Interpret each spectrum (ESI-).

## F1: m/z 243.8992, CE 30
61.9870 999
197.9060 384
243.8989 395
Likely inorganic or metal-containing ion. This scan alone may not settle the call. (p = 0.78). RT 862 s.

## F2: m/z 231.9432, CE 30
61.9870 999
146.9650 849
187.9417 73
Likely inorganic or metal-containing ion. (p = 0.80). RT 862 s.

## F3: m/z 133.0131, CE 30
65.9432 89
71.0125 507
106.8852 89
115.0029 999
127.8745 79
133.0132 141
Composition C4H5O5-; not identified further. This scan alone may not settle the call. (p = 0.93). RT 863 s.
Peaks:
  71.0125 = C3H3O2- (loss of CH2O3)
  115.0029 = C4H3O4- (loss of H2O)
  133.0132 = precursor

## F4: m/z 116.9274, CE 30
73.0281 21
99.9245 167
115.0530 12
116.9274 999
Likely inorganic or metal-containing ion. This scan alone may not settle the call. (p = 0.77). RT 864 s.

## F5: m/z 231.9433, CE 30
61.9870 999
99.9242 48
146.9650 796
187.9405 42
Likely inorganic or metal-containing ion. (p = 0.80). RT 865 s.

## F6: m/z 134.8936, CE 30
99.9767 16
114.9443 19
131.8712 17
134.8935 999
Likely inorganic or metal-containing ion. This scan alone may not settle the call. (p = 0.71). RT 865 s.

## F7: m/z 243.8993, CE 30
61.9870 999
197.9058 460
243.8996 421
Likely inorganic or metal-containing ion. This scan alone may not settle the call. (p = 0.78). RT 866 s.

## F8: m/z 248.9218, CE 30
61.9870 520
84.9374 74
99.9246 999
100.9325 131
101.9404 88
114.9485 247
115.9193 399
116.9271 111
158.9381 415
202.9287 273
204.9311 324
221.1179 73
Likely inorganic or metal-containing ion. (p = 0.80). RT 866 s.

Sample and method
Sample origin: Arabidopsis thaliana
MS platform: Thermo Q Exactive HF hybrid Orbitrap
Method: HILIC amide, negative mode
Material: plant tissue
Dataset: Arabidopsis Nit1 knockout metabolomics
